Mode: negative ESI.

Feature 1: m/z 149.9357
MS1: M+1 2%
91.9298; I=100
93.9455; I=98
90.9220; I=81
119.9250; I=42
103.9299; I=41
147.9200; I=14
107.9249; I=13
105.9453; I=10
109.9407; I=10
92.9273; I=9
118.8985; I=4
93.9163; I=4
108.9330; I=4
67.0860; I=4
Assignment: Reads as inorganic or metal-containing ion. Estimated probability 0.80. Observed at 2.9 min. CE 21.5.

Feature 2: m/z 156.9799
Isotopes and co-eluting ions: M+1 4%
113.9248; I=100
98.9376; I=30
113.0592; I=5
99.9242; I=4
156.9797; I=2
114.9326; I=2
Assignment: Reads as inorganic or metal-containing ion. Estimated probability 0.80. Observed at 2.8 min. CE 21.5.

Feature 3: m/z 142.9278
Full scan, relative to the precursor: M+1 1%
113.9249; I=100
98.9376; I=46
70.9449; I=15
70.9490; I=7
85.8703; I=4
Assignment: Reads as inorganic or metal-containing ion. Estimated probability 0.80. Observed at 2.9 min. CE 21.5.

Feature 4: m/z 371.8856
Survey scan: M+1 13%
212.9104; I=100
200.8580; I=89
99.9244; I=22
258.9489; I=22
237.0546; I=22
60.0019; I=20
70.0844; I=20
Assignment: Reads as inorganic or metal-containing ion. A better scan would help confirm this. Estimated probability 0.78. Observed at 2.9 min. CE 21.5.

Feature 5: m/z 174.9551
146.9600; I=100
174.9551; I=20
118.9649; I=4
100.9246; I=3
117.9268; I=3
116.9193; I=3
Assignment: Reads as inorganic or metal-containing ion. Estimated probability 0.80. Observed at 2.9 min. CE 21.5.

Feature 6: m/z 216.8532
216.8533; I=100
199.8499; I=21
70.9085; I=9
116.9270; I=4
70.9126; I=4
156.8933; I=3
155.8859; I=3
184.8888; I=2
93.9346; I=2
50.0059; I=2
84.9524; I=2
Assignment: Reads as inorganic or metal-containing ion. Estimated probability 0.80. Observed at 2.9 min. CE 21.5.

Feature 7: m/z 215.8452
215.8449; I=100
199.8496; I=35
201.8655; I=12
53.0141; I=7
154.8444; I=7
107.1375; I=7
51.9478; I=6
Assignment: Reads as inorganic or metal-containing ion. Estimated probability 0.80. Observed at 2.8 min. CE 21.5.

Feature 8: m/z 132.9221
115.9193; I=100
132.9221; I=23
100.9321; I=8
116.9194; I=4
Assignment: Reads as inorganic or metal-containing ion. A better scan would help confirm this. Estimated probability 0.78. Observed at 2.9 min. CE 21.5.

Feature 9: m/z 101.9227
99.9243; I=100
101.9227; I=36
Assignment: Reads as inorganic or metal-containing ion. A better scan would help confirm this. Estimated probability 0.78. The spectrum may be mixed. Observed at 2.9 min. CE 21.5.

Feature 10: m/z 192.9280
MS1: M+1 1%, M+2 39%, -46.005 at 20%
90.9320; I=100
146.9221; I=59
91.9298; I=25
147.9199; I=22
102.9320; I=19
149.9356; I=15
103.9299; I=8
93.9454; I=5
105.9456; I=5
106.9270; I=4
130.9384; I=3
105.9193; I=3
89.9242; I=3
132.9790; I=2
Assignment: Reads as inorganic or metal-containing ion. Estimated probability 0.80. Observed at 2.9 min. CE 21.5.

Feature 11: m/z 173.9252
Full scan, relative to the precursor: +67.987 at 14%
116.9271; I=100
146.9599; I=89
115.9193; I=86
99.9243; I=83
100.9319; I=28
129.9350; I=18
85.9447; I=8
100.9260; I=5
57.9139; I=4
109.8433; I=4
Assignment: Reads as inorganic or metal-containing ion. Estimated probability 0.80. Observed at 2.9 min. CE 21.5.

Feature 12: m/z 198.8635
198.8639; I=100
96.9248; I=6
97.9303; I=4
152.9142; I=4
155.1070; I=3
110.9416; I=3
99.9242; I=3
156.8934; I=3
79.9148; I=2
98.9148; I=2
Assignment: Reads as inorganic or metal-containing ion. Estimated probability 0.80. Observed at 2.9 min. CE 21.5.

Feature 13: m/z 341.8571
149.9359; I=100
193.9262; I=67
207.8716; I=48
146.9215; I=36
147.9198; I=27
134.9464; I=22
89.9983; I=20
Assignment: Reads as inorganic or metal-containing ion. Estimated probability 0.80. Observed at 2.8 min. CE 21.5.

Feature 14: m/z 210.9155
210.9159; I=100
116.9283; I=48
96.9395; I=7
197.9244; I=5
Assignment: Reads as inorganic or metal-containing ion. A better scan would help confirm this. Estimated probability 0.78. Observed at 2.9 min. CE 21.5.

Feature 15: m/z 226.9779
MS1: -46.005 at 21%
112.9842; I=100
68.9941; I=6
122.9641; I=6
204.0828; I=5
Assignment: Reads as inorganic or metal-containing ion. Estimated probability 0.65. Observed at 2.8 min. CE 21.5.

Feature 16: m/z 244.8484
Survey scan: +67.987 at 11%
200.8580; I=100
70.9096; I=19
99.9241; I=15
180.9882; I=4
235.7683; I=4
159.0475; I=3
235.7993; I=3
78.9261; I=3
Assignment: Reads as inorganic or metal-containing ion. A better scan would help confirm this. Estimated probability 0.78. Observed at 2.8 min. CE 21.5.

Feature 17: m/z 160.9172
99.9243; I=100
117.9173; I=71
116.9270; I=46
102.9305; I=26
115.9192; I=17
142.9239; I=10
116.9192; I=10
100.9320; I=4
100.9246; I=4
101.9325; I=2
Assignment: Reads as inorganic or metal-containing ion. Estimated probability 0.80. The spectrum may be mixed. Observed at 2.8 min. CE 21.5.

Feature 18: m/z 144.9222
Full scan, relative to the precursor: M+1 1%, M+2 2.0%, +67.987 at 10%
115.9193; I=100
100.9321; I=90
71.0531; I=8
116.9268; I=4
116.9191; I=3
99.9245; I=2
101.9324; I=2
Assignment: Reads as inorganic or metal-containing ion. Estimated probability 0.80. Observed at 2.8 min. CE 21.5.

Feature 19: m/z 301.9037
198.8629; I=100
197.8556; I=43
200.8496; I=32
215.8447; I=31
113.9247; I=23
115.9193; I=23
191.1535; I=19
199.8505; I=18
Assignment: Reads as inorganic or metal-containing ion. Estimated probability 0.80. Observed at 2.8 min. CE 21.5.

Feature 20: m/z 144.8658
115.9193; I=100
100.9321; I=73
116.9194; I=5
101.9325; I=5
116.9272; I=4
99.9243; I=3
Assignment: Reads as inorganic or metal-containing ion. Estimated probability 0.80. The spectrum may be mixed. Observed at 2.8 min. CE 21.5.

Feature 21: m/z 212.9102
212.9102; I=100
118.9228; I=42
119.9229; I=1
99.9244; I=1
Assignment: Reads as inorganic or metal-containing ion. Estimated probability 0.80. Observed at 2.9 min. CE 21.5.

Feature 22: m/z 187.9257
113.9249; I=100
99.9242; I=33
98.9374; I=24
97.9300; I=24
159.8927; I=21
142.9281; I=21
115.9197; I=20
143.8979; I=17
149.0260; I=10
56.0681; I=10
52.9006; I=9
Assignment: Reads as inorganic or metal-containing ion. Estimated probability 0.80. Observed at 2.9 min. CE 21.5.

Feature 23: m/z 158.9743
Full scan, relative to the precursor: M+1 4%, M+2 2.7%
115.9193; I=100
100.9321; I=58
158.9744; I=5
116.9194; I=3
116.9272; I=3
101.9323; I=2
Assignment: Reads as inorganic or metal-containing ion. Estimated probability 0.80. Observed at 2.9 min. CE 21.5.

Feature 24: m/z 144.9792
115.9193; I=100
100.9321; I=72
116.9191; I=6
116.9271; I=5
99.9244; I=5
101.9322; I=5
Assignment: Reads as inorganic or metal-containing ion. Estimated probability 0.80. The spectrum may be mixed. Observed at 2.8 min. CE 21.5.

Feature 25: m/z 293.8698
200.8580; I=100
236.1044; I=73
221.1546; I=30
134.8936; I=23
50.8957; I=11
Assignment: Reads as inorganic or metal-containing ion. Estimated probability 0.80. Observed at 2.9 min. CE 21.5.

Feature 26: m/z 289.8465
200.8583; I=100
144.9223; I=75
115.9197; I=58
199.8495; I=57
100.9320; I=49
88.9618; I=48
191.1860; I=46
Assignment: Reads as inorganic or metal-containing ion. Estimated probability 0.80. Observed at 2.9 min. CE 21.5.

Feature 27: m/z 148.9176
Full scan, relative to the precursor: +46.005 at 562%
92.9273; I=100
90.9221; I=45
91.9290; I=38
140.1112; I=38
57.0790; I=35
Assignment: Reads as inorganic or metal-containing ion. Estimated probability 0.65. Observed at 2.8 min. CE 21.5.

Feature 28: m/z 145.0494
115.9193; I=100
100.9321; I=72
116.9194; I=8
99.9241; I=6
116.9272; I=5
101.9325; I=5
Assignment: Reads as inorganic or metal-containing ion. Estimated probability 0.80. The spectrum may be mixed. Observed at 2.8 min. CE 21.5.

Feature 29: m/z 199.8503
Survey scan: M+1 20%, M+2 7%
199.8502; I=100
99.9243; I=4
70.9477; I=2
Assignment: Reads as inorganic or metal-containing ion. A better scan would help confirm this. Estimated probability 0.78. Observed at 2.8 min. CE 21.5.

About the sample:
Source: Solanum lycopersicum
Mass spectrometer: Thermo Q Exactive Plus Orbitrap
Study design: Lipidome of tomato roots under hypoxia (48 h waterlogging) compared with control plants, analysed by reversed-phase LC-MS/MS. Nine biological replicates per condition, each injected as technical replicates in two polarity runs.
Sample: extract: isopropanol/chloroform/methanol lipid extraction; material: roots; strain: Moneymaker; treatment: control (no waterlogging); method: C30 reversed phase, negative mode
Title: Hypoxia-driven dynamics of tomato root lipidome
